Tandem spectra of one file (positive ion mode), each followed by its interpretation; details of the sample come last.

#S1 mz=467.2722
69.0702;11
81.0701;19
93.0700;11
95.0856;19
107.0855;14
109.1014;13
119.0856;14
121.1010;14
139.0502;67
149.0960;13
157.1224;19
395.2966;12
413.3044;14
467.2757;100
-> Small ions: 157.1224 C9H17O2+, 139.0502 C6H7N2O2+, 121.1010 C9H13+, 119.0856 C9H11+, 109.1014 C8H13+, 107.0855 C8H11+, 95.0856 C7H11+, 93.0700 C7H9+, 81.0701 C6H9+, 69.0702 C5H9+. Candidate ion formulas, none certain: C28H39N2O2S+ (score 0.34, explains 91%). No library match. Observed at 260 s.

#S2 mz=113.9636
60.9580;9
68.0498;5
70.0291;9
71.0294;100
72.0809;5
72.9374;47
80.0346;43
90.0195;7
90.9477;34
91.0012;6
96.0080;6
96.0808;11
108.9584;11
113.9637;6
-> No formula scored well. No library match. Observed at 249 s.

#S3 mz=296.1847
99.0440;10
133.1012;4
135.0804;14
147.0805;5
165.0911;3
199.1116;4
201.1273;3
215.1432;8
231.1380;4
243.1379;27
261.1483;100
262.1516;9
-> Best ion formula, uncertain: C16H26NO4+. Confidence 0.52. Observed at 256 s.
Fragment ions: 99.0440: C5H7O2+ (C11H19NO2 lost) | 135.0804: C9H11O+ (C7H15NO3 lost) | 147.0805: C10H11O+ (C6H15NO3 lost) | 215.1432: C15H19O+ (CH7NO3 lost) | 243.1379: C16H19O2+ (2 H2O + NH3 lost) | 261.1483: C16H21O3+ (H2O + NH3 lost)

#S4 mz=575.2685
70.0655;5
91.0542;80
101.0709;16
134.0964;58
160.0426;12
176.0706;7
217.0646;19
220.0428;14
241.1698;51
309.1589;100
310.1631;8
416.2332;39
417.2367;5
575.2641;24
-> [M+H]+ of C32H38N4O4S, probably CC1(C)SC(C(NC(=O)Cc2ccccc2)C(=O)N(CCNCc2ccccc2)Cc2ccccc2)NC1C(=O)O. Class: Carboxylic acids and derivatives. Confidence 0.75. Observed at 263 s.
Fragment ions: 70.0655: C4H8N+ | 91.0542: C7H7+ benzyl/tropylium | 101.0709: C4H9N2O+ | 134.0964: C9H12N+ (piece *CCNCc1ccccc1) | 160.0426: C6H10NO2S+ (piece *C1NC(C(=O)O)C(C)(C)S1) | 176.0706: C10H10NO2+ | 220.0428: C11H10NO2S+ | 241.1698: C16H21N2+ (piece *N(CCNCc1ccccc1)Cc1ccccc1) | 416.2332: C26H30N3O2+ (piece *C(NC(=O)Cc1ccccc1)C(=O)N(CCNCc1ccccc1)Cc1ccccc1) | 575.2641: precursor
Chance of each structure for C32H38N4O4S [M+H]+: CC1(C)SC(C(NC(=O)Cc2ccccc2)C(=O)N(CCNCc2ccccc2)Cc2ccccc2)NC1C(=O)O (0.75) | not listed (0.25)

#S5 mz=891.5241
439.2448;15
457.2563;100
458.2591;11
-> Best ion formula, uncertain: C50H76NaO12+. Confidence 0.74. Observed at 254 s.
Fragment ions: 439.2448: C25H36NaO5+

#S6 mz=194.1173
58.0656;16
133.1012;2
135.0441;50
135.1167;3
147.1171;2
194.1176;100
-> [M]+ of C11H16NO2; best candidate, uncertain: (4-carboxyphenyl)methyl-trimethylazanium, C[N+](C)(C)Cc1ccc(C(=O)O)cc1. Confidence 0.57. Observed at 262 s.
Fragment ions: 58.0656: C3H8N+ (C8H8O2 lost) | 135.0441: C8H7O2+ (C3H9N lost) | 135.1167: C10H15+ (CHNO2 lost) | 194.1176: precursor
Chance of each structure for C11H16NO2 [M]+: (4-carboxyphenyl)methyl-trimethylazanium, C[N+](C)(C)Cc1ccc(C(=O)O)cc1 (0.57) | (3-carboxyphenyl)methyl-trimethylazanium, C[N+](C)(C)Cc1cccc(C(=O)O)c1 (0.06) | not listed (0.37)

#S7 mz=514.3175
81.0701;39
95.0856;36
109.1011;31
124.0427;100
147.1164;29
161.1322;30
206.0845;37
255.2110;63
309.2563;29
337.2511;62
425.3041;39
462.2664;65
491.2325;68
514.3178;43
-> Small ions: 161.1322 C12H17+, 147.1164 C11H15+, 109.1011 C8H13+, 95.0856 C7H11+, 81.0701 C6H9+. No formula scored well. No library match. Observed at 252 s.

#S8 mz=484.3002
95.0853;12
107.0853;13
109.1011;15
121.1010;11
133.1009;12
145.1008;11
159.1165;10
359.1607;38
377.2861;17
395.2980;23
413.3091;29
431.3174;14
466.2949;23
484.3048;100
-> Small ions: 159.1165 C12H15+, 145.1008 C11H13+, 133.1009 C10H13+, 121.1010 C9H13+, 109.1011 C8H13+, 107.0853 C8H11+, 95.0853 C7H11+. No formula scored well. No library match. Observed at 247 s.

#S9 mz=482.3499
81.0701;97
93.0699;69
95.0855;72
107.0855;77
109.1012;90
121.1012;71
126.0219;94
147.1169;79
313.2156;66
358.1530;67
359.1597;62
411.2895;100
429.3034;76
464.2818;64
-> Best ion formula, uncertain: C27H48NO6+. This scan alone may not settle the call. Confidence 0.68. Observed at 250 s.
Fragment ions: 81.0701: C6H9+ | 93.0699: C7H9+ | 95.0855: C7H11+ | 107.0855: C8H11+ | 109.1012: C8H13+ | 121.1012: C9H13+ | 147.1169: C11H15+ | 411.2895: C27H39O3+ (H9NO3 lost)

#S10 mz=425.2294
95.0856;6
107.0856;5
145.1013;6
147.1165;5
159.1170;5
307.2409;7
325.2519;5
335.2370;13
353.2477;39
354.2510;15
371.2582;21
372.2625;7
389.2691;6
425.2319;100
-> [M+Na]+ of C24H34O5; a weak lead is Dehydrocholic acid, CC(CCC(=O)O)C1CCC2C3C(=O)CC4CC(=O)CCC4(C)C3CC(=O)C12C or something close to it. Confidence 0.59. Observed at 249 s.
Fragment ions: 95.0856: C7H11+ | 107.0856: C8H11+ | 145.1013: C11H13+ | 147.1165: C11H15+ | 159.1170: C12H15+ | 425.2319: precursor
Chance of each structure for C24H34O5 [M+Na]+: Dehydrocholic acid, CC(CCC(=O)O)C1CCC2C3C(=O)CC4CC(=O)CCC4(C)C3CC(=O)C12C (0.11) | Telocinobufagin, CC12CCC(O)CC1(O)CCC1C2CCC2(C)C(c3ccc(=O)oc3)CCC12O (0.08) | Gamabufotalin, CC12CCC(O)CC1CCC1C2C(O)CC2(C)C(c3ccc(=O)oc3)CCC12O (0.08) | 12alpha-hydroxybufalin, CC12CCC(O)CC1CCC1C2CC(O)C2(C)C(c3ccc(=O)oc3)CCC12O (0.06) | Bufogenin B, CC12CCC(O)CC1CCC1C2CCC2(C)C(c3ccc(=O)oc3)C(O)CC12O (0.05) | not listed (0.62)

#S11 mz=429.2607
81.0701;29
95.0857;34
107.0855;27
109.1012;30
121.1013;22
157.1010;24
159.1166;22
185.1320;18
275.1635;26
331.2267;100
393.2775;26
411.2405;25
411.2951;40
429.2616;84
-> Ion C24H38NaO5+, likely [M+Na]+ of C24H38O5; structure open. Confidence 0.74. Observed at 266 s.
Fragment ions: 81.0701: C6H9+ | 95.0857: C7H11+ | 107.0855: C8H11+ | 109.1012: C8H13+ | 121.1013: C9H13+ | 157.1010: C12H13+ | 159.1166: C12H15+ | 185.1320: C14H17+ | 275.1635: C17H23O3+ (C7H15NaO2 lost) | 331.2267: C21H31O3+ (C3H7NaO2 lost) | 429.2616: precursor
Chance of each structure for C24H38O5 [M+Na]+: 3beta,7alpha,12alpha-Trihydroxychol-5-en-24-oic Acid, CC(CCC(=O)O)C1CCC2C3C(O)C=C4CC(O)CCC4(C)C3CC(O)C12C (0.18) | not listed (0.82)

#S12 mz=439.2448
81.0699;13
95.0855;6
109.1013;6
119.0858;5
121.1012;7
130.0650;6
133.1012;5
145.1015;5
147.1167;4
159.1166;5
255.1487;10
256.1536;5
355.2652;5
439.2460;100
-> Small ions: 159.1166 C12H15+, 147.1167 C11H15+, 145.1015 C11H13+, 133.1012 C10H13+, 130.0650 C9H8N+, 121.1012 C9H13+, 119.0858 C9H11+, 109.1013 C8H13+, 95.0855 C7H11+, 81.0699 C6H9+. No formula scored well. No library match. Observed at 259 s.

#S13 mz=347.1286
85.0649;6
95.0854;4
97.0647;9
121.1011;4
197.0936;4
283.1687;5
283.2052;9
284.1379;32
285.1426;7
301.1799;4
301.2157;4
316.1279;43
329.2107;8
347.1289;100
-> Small ions: 121.1011 C9H13+, 95.0854 C7H11+, 85.0649 C5H9O+. No formula scored well. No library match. Observed at 248 s.

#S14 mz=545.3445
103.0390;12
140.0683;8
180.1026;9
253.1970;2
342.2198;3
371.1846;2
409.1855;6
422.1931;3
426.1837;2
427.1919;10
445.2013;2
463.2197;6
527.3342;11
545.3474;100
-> Mass differences fit H2O to 527.3342. Small ions: 103.0390 C4H7O3+. No formula scored well. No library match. Observed at 263 s.

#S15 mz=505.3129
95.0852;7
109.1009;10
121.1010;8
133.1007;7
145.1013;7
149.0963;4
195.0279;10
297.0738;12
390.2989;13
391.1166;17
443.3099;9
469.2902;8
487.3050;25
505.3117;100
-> Best ion formula, uncertain: C27H46NaO7+. Confidence 0.57. Observed at 246 s.
Fragment ions: 95.0852: C7H11+ | 109.1009: C8H13+ | 121.1010: C9H13+ | 133.1007: C10H13+ | 145.1013: C11H13+ | 149.0963: C10H13O+ | 195.0279: C9H7O5+ | 487.3050: C27H44NaO6+ (H2O lost) | 505.3117: precursor

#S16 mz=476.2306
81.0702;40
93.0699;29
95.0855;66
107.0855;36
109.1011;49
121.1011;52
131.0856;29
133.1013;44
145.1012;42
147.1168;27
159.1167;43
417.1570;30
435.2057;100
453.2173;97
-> Best ion formula, uncertain: C22H38NO8S+. Confidence 0.55. Observed at 262 s.
Fragment ions: 81.0702: C6H9+ | 93.0699: C7H9+ | 95.0855: C7H11+ | 107.0855: C8H11+ | 109.1011: C8H13+ | 121.1011: C9H13+ | 131.0856: C10H11+ | 133.1013: C10H13+ | 145.1012: C11H13+ | 147.1168: C11H15+ | 159.1167: C12H15+ | 417.1570: C19H29O8S+ (C3H9N lost) | 435.2057: C20H35O8S+ (C2H3N lost)

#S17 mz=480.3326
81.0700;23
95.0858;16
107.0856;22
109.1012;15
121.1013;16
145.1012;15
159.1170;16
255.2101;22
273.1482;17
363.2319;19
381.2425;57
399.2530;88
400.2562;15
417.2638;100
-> Ion C27H46NO6+, likely [M+NH4]+ of C27H42O6; structure open. Confidence 0.82. Observed at 253 s.
Fragment ions: 81.0700: C6H9+ | 95.0858: C7H11+ | 107.0856: C8H11+ | 109.1012: C8H13+ | 121.1013: C9H13+ | 145.1012: C11H13+ | 159.1170: C12H15+ | 255.2101: C19H27+ | 363.2319: C25H31O2+ (C2H15NO4 lost) | 381.2425: C25H33O3+ (C2H13NO3 lost) | 399.2530: C25H35O4+ (C2H11NO2 lost) | 417.2638: C25H37O5+ (C2H9NO lost)

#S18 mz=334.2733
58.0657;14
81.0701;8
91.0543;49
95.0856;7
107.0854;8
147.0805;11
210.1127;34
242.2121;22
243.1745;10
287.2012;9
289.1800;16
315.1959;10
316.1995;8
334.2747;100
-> Ion C21H36NO2+, likely [M]+ of C21H36NO2; structure open. Confidence 0.85. Observed at 266 s.
Fragment ions: 58.0657: C3H8N+ | 81.0701: C6H9+ | 91.0543: C7H7+ | 95.0856: C7H11+ | 107.0854: C8H11+ | 147.0805: C10H11O+ (C11H25NO lost) | 242.2121: C14H28NO2+ (C7H8 lost) | 334.2747: precursor
Chance of each structure: C[N+](C)(CCCCCCCCCCCC(=O)O)Cc1ccccc1 as [M]+ (in silico) (0.19) | pregnenolone, CC(=O)C1CCC2C3CC=C4CC(O)CCC4(C)C3CCC12C as [M+NH4]+ (0.04) | not listed (0.77)

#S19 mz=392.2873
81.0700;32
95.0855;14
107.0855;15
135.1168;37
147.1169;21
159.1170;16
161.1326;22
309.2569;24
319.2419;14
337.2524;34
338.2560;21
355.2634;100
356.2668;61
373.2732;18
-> Ion C24H39O4+, likely [M+H]+ of C24H38O4; structure open. Class: Steroids and steroid derivatives. What was isolated is the M+1 isotope of that ion. Confidence 0.71. Observed at 264 s.

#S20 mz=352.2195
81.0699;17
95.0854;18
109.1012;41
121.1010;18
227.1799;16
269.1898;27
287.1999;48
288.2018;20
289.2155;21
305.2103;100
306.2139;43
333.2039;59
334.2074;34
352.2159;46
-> Small ions: 121.1010 C9H13+, 109.1012 C8H13+, 95.0854 C7H11+, 81.0699 C6H9+. No formula scored well. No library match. Observed at 246 s.

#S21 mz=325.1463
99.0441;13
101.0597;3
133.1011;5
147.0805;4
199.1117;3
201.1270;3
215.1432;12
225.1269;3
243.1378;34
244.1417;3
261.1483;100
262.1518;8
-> Small ions: 133.1011 C10H13+, 99.0441 C5H7O2+. Candidate ion formulas, none certain: C17H25O4S+ (score 0.28, explains 86%). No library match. Observed at 248 s.

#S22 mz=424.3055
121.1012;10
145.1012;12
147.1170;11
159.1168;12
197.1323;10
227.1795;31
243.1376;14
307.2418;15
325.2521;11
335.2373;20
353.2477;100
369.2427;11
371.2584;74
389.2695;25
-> Likely CC(CCC(=O)O)C1CCC2C3C(=O)C(O)C4CC(O)CCC4(C)C3CCC12C or a close isomer (C24H38O5, [M+NH4]+). Class: Steroids and steroid derivatives. Confidence 0.71. Observed at 251 s.
Fragment ions: 121.1012: C9H13+ | 145.1012: C11H13+ | 147.1170: C11H15+ | 159.1168: C12H15+ | 197.1323: C15H17+ | 227.1795: C17H23+ (C7H19NO5 lost) | 307.2418: C23H31+ (CH11NO5 lost) | 325.2521: C23H33O+ (CH9NO4 lost) | 335.2373: C24H31O+ (H11NO4 lost) | 353.2477: C24H33O2+ (H9NO3 lost) | 371.2584: C24H35O3+ (2 H2O + NH3 lost) | 389.2695: C24H37O4+ (H2O + NH3 lost)
Chance of each structure for C24H38O5 [M+NH4]+: CC(CCC(=O)O)C1CCC2C3C(=O)C(O)C4CC(O)CCC4(C)C3CCC12C (0.14) | not listed (0.86)

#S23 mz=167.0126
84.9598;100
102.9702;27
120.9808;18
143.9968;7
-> Likely inorganic or metal-containing ion. Confidence 0.80. Observed at 258 s.

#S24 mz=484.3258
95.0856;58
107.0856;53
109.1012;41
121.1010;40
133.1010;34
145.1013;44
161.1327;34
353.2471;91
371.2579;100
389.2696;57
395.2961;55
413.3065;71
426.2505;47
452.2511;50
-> Small ions: 161.1327 C12H17+, 145.1013 C11H13+, 133.1010 C10H13+, 121.1010 C9H13+, 109.1012 C8H13+, 107.0856 C8H11+, 95.0856 C7H11+. No formula scored well. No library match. Observed at 259 s.

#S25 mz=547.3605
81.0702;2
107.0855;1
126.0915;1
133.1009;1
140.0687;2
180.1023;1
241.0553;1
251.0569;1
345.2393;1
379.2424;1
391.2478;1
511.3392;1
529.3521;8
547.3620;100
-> Best ion formula, uncertain: C30H52NaO7+. Confidence 0.57. Observed at 261 s.
Fragment ions: 81.0702: C6H9+ | 107.0855: C8H11+ | 133.1009: C10H13+ | 345.2393: C20H34NaO3+ | 391.2478: C23H35O5+ (C7H17NaO2 lost) | 529.3521: C30H50NaO6+ (H2O lost) | 547.3620: precursor

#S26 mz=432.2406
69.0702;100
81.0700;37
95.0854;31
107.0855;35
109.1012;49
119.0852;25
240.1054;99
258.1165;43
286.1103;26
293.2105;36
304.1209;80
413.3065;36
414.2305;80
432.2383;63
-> Mass differences fit H2O to 414.2305. Candidate ion formulas, none certain: C21H38NO6S+ (score 0.86, explains 88%). Top candidate: [M+H]+ of C21H37NO6S. Assuming C21H38NO6S+: assigned ions: 414.2305 C21H36NO5S+, 304.1209 C13H22NO5S+, 293.2105 C18H29O3+, 286.1103 C13H20NO4S+, 258.1165 C12H20NO3S+, 240.1054 C12H18NO2S+, 119.0852 C9H11+, 109.1012 C8H13+, 107.0855 C8H11+, 95.0854 C7H11+, 81.0700 C6H9+, 69.0702 C5H9+. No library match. Observed at 247 s.

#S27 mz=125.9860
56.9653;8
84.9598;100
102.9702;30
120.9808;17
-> Probably not a sample metabolite as such: calcium adduct ion, CaC3H4NO2+. Confidence 0.65. Observed at 258 s.

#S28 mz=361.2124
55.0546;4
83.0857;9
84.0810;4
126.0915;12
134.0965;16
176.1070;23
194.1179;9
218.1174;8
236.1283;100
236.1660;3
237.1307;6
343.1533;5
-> Best ion formula, uncertain: C20H29N2O4+. This scan alone may not settle the call. Confidence 0.77. Observed at 245 s.
Fragment ions: 55.0546: C4H7+ | 83.0857: C6H11+ | 126.0915: C7H12NO+ | 134.0965: C9H12N+ | 176.1070: C11H14NO+ (C9H15NO3 lost) | 194.1179: C11H16NO2+ (C9H13NO2 lost) | 218.1174: C13H16NO2+ (C7H13NO2 lost) | 236.1283: C13H18NO3+ (C7H11NO lost)

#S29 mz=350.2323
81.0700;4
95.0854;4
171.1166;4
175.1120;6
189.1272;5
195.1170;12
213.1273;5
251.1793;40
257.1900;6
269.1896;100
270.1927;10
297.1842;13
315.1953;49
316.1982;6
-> [M+NH4]+ of C20H28O4; a weak lead is CC(C)(O)c1ccc2c(c1)C(O)CC1C(C)(C(=O)O)CCCC21C or something close to it. Confidence 0.64. Observed at 263 s.
Fragment ions: 81.0700: C6H9+ | 175.1120: C12H15O+ (C8H17NO3 lost) | 189.1272: C13H17O+ (C7H15NO3 lost) | 251.1793: C19H23+ (CH9NO4 lost) | 257.1900: C18H25O+ (C2H7NO3 lost) | 269.1896: C19H25O+ (CH7NO3 lost) | 297.1842: C20H25O2+ (2 H2O + NH3 lost) | 315.1953: C20H27O3+ (H2O + NH3 lost)
Chance of each structure for C20H28O4 [M+NH4]+: CC(C)(O)c1ccc2c(c1)C(O)CC1C(C)(C(=O)O)CCCC21C (0.28) | CC(CO)c1ccc2c(c1)C(O)CC1C(C)(C(=O)O)CCCC21C (0.12) | 1beta,7beta-Dihydroxydehydroabietic acid, CC(C)c1ccc2c(c1)C(O)CC1C(C)(C(=O)O)CCC(O)C21C (0.05) | CC(C)(O)c1ccc2c(c1)CCC1C(C)(C(=O)O)CCC(O)C21C (0.03) | CC(O)(CO)c1ccc2c(c1)CCC1C(C)(C(=O)O)CCCC21C (0.03) | not listed (0.49)

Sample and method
Source: Rattus norvegicus
Instrument: maXis
Study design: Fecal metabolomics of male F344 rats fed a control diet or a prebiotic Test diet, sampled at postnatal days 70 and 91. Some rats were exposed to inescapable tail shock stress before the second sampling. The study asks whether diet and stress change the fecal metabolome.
Method: C18 reverse-phase LC-MS/MS, positive polarity
Material: feces
Study: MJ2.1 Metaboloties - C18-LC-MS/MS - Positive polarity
